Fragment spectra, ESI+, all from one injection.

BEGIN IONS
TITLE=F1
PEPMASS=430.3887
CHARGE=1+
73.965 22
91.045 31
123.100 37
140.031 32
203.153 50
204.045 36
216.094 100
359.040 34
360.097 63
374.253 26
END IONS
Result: Tentative composition C25H52NO4+. It comes off at 1149 s.

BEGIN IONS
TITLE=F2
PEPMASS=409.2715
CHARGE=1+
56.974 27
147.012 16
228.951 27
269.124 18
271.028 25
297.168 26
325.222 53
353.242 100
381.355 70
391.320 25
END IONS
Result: No annotation. It comes off at 1149 s.

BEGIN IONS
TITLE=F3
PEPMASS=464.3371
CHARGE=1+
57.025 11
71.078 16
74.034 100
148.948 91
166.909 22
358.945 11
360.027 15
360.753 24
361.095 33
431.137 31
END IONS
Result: Tentative composition C27H46NO5+. Much of the strong signal is not assigned to this ion. It comes off at 1149 s.

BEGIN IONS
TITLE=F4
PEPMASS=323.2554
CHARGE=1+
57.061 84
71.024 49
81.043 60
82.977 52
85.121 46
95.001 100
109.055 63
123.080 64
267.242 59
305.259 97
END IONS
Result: No confident match or formula. It comes off at 1152 s.

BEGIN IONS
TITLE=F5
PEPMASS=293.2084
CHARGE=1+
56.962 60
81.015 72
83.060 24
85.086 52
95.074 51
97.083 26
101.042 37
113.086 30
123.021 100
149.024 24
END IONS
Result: Unknown. It comes off at 1152 s.

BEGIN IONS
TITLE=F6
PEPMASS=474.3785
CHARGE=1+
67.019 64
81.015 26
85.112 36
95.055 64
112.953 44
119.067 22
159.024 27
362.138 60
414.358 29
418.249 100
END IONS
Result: Not annotated. It comes off at 1153 s.

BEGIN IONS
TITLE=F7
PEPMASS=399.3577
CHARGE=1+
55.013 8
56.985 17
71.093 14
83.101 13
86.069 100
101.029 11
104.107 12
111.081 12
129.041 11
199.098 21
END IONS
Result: Not annotated. It comes off at 1154 s.

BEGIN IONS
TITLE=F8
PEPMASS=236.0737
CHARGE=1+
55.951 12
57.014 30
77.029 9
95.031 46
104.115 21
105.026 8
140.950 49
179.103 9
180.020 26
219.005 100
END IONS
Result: Tentative composition C12H14NO2S+. This scan alone may not settle the call. Much of the strong signal is not assigned to this ion. It comes off at 1154 s.

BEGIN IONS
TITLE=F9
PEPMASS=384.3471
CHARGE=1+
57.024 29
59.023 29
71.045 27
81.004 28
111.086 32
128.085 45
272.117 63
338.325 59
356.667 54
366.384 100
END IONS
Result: Tentative composition C23H46NO3+. Much of the strong signal is not assigned to this ion. It comes off at 1155 s.

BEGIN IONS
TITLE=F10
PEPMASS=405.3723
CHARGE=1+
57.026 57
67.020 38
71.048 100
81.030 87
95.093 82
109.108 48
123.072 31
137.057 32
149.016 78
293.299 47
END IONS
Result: No confident match or formula. It comes off at 1156 s.

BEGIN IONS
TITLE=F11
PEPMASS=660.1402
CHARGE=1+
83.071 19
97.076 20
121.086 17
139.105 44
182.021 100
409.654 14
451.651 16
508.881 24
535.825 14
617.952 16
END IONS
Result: Unknown. It comes off at 1156 s.

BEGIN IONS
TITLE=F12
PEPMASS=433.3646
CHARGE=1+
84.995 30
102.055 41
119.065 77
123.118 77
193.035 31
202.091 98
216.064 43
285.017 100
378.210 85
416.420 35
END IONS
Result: No annotation. It comes off at 1156 s.

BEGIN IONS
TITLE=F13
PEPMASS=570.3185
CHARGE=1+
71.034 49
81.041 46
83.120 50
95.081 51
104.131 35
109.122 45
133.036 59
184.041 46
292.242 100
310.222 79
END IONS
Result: Unknown. It comes off at 1156 s.

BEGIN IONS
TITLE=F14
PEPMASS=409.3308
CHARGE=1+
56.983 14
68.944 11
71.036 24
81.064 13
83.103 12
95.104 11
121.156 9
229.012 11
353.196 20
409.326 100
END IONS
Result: Unassigned. It comes off at 1157 s.

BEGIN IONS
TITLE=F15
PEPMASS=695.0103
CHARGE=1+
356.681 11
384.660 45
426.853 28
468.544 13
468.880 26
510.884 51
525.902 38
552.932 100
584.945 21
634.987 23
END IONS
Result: Reads as inorganic or metal-containing ion. Confidence 0.65. It comes off at 1158 s.

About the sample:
Organism: Homo sapiens
Instrument: Orbitrap Eclipse
Study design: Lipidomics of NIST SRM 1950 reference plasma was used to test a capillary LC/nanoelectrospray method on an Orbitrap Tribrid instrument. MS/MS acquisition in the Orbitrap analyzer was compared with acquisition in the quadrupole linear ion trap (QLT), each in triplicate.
Method: MS/MS in quadrupole linear ion trap
Material: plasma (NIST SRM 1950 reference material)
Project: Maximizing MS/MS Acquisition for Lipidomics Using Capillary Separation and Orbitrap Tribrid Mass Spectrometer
